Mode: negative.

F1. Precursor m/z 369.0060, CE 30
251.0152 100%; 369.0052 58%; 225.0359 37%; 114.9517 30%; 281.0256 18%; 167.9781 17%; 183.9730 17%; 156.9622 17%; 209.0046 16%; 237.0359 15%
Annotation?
Reads as inorganic or metal-containing ion. This scan alone may not settle the call. Estimated probability 0.78.

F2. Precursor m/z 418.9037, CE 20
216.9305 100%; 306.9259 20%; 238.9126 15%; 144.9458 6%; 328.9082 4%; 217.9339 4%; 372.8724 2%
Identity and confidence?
Reads as inorganic or metal-containing ion. Estimated probability 0.80.

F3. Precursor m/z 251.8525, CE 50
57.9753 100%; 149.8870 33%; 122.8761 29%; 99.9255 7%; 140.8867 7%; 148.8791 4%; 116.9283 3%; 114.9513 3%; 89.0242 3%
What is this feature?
Reads as inorganic or metal-containing ion. Estimated probability 0.65.

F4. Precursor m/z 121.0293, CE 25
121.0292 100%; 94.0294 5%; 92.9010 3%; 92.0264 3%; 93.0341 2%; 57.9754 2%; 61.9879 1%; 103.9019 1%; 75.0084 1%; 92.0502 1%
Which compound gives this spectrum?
Ion formula C7H5O2-; adduct and structure open.

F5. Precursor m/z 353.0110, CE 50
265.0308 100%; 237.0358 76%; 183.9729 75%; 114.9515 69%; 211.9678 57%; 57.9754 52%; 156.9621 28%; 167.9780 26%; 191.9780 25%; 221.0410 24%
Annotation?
Ranked ion formulas (unconfirmed): C9H9N2O13- (80% of fragment height). The first would be C9H10N2O13 as [M-H]-. Assuming C9H9N2O13-: main product ions: 265.0308 C7H9N2O9-, 237.0358 C6H9N2O8-, 221.0410 C6H9N2O7-, 211.9678 C3H2NO10-, 191.9780 C4H2NO8-, 183.9729 C2H2NO9-, 167.9780 C2H2NO8-, 156.9621 CHO9-.

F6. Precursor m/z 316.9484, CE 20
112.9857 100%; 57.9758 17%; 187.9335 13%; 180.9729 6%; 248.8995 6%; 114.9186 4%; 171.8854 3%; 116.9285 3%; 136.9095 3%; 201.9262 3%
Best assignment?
Reads as inorganic or metal-containing ion. Estimated probability 0.80.

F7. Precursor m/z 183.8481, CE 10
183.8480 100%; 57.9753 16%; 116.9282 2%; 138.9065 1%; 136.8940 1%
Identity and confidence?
Reads as inorganic or metal-containing ion. Estimated probability 0.80.

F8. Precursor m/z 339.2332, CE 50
163.1127 100% C11H15O-; 57.9756 16%; 164.1160 7%; 252.0206 6%; 115.9108 3%; 184.8763 2%
Annotation?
C23H31O2-; most likely C23H32O2 as [M-H]-. No structure assigned. This scan alone may not settle the call. Estimated probability 0.79.
Candidates for C23H32O2 [M-H]-, with the chance of each: 2,2`-Methylenebis(6-tert-butyl-p-cresol), Cc1cc(Cc2cc(C)cc(C(C)(C)C)c2O)c(O)c(C(C)(C)C)c1 (0.23); Cc1ccc(Cc2ccc(C)c(C(C)(C)C)c2O)c(O)c1C(C)(C)C (0.06); CCCCc1cc(C)cc(Cc2cc(C)cc(CCCC)c2O)c1O (0.03); something else (0.68)

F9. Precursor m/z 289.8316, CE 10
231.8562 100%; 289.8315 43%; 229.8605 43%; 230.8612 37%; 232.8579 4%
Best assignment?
Reads as inorganic or metal-containing ion. Estimated probability 0.80.

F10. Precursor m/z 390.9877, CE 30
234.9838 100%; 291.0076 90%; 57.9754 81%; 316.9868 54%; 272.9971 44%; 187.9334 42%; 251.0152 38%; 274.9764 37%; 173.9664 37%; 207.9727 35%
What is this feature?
Reads as inorganic or metal-containing ion. Estimated probability 0.80.

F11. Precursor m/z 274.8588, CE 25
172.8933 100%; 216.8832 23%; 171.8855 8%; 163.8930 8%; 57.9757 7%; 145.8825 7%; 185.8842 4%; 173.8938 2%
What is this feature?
Reads as inorganic or metal-containing ion. Estimated probability 0.80.

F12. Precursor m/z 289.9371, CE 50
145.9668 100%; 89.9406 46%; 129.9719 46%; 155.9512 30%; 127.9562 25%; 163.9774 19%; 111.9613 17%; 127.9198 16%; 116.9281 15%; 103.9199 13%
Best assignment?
Reads as inorganic or metal-containing ion. Estimated probability 0.80.

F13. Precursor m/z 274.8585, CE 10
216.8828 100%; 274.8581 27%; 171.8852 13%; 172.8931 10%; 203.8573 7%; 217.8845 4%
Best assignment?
Reads as inorganic or metal-containing ion. Estimated probability 0.80.

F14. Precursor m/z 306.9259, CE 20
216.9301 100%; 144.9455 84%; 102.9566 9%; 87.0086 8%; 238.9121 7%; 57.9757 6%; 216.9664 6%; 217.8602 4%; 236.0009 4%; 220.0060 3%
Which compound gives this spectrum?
Reads as inorganic or metal-containing ion. Estimated probability 0.80.

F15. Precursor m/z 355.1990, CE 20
355.1983 100% C16H27N4O5- precursor; 238.1194 31% C11H16N3O3-; 116.0714 22% C5H10NO2-; 218.9820 11%; 311.2087 10% C15H27N4O3-; 145.9302 4%; 297.9409 2%; 57.9753 2%; 239.1225 2%; 96.9597 2%
Identity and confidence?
Ion formula probably C16H27N4O5-. Estimated probability 0.82.

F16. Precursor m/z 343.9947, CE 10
343.9940 100% C14H6ClF3NO4- precursor; 300.0044 5% C13H6ClF3NO2-; 285.9887 1% C12H4ClF3NO2-; 276.9404 1%; 208.9528 1%; 254.8840 1%; 275.9853 1%; 256.0146 1% C12H6ClF3N-; 218.9814 1%
Annotation?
Ion formula probably C14H6ClF3NO4-. Estimated probability 0.69.

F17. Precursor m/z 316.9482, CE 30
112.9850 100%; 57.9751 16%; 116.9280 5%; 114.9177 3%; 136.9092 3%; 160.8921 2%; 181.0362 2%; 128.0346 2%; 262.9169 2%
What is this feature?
Reads as inorganic or metal-containing ion. Estimated probability 0.80.

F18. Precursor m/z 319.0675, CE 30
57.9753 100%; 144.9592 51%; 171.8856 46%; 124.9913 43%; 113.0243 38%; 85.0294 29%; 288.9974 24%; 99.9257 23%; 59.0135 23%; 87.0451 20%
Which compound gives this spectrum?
Ion formula probably C12H15O10-. Much of the strong signal is not assigned to this ion.

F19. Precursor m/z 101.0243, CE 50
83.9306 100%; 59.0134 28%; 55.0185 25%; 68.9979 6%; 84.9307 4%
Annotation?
Ion formula probably C4H5O3-.

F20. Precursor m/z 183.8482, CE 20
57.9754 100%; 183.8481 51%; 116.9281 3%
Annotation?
Reads as inorganic or metal-containing ion. This scan alone may not settle the call. Estimated probability 0.78.

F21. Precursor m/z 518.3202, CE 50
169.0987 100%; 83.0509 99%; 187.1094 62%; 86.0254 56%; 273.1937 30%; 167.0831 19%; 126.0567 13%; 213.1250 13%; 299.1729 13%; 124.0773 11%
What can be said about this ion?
No annotation.

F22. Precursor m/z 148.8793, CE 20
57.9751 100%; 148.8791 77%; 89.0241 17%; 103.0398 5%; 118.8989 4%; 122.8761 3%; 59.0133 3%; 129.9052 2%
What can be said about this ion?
Reads as inorganic or metal-containing ion. Estimated probability 0.65.

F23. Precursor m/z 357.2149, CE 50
83.0506 100% C5H7O-; 143.1192 52% C7H15N2O-; 187.1090 34% C8H15N2O3-; 81.0349 17% C5H5O-; 229.1671 14% C10H21N4O2-; 100.0771 9% C5H10NO-; 168.1144 8% C8H14N3O-; 85.0411 6% C3H5N2O-; 169.0985 6% C8H13N2O2-; 125.1087 4% C7H13N2-
Best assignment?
Ion formula probably C16H29N4O5-. This scan alone may not settle the call. Estimated probability 0.75.

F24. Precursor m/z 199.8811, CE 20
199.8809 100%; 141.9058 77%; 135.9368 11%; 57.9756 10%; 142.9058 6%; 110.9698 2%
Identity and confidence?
Reads as inorganic or metal-containing ion. Estimated probability 0.80.

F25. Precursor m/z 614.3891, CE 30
614.3878 100% C28H52N7O8- precursor; 230.1515 10% C10H20N3O3-; 340.1881 8% C16H26N3O5-; 443.2989 7%; 553.3363 2%; 486.3409 1%; 83.0506 1% C5H7O-; 444.3008 1%; 341.1911 1%; 596.3780 1% C28H50N7O7-
Annotation?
Ion formula probably C28H52N7O8-. Estimated probability 0.69.

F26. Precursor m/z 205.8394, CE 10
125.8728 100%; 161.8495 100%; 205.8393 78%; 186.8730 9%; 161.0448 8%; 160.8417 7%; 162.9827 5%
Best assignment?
Reads as inorganic or metal-containing ion. Estimated probability 0.80.

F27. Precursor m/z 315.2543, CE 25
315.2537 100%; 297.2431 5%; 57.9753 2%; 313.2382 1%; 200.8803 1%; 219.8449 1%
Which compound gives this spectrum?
[M-H]- of C18H36O4; probably 9,10-Dihydroxystearic acid, CCCCCCCCC(O)C(O)CCCCCCCC(=O)O or a near isomer.

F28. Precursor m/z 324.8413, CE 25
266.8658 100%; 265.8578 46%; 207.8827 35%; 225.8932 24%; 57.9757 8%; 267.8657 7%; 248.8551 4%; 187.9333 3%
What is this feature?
Reads as inorganic or metal-containing ion. Estimated probability 0.80.

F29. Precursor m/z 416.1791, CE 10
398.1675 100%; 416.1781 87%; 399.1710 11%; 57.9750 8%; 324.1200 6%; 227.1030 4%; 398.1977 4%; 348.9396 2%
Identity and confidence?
Mass differences fit H2O to 398.1675.

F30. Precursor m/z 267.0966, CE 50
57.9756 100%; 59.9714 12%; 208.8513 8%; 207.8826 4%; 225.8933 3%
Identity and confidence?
Ranked ion formulas (unconfirmed): C16H15N2S- (48% of fragment height).

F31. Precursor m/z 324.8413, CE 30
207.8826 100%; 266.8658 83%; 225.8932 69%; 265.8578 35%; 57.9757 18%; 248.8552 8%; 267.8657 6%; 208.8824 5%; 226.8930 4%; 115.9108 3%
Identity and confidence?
Reads as inorganic or metal-containing ion. Estimated probability 0.80.

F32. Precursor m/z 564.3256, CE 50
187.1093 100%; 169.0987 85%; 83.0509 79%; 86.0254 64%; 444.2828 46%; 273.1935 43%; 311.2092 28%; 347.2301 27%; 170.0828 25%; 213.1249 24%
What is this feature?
Unassigned.

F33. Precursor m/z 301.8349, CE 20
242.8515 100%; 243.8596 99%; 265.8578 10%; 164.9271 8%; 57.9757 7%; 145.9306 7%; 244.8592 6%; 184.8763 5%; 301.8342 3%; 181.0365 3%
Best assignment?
Reads as inorganic or metal-containing ion. Estimated probability 0.80.

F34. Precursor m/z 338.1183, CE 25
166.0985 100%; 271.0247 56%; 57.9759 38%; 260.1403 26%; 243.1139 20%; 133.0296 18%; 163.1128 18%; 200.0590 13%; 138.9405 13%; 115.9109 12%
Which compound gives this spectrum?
By mass alone: 166.0985 C8H12N3O-, 163.1128 C11H15O-.

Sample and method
Organism listed for the study: Homo sapiens
Project: Recurrent unidentified spectra of human plasma (consensus spectra)
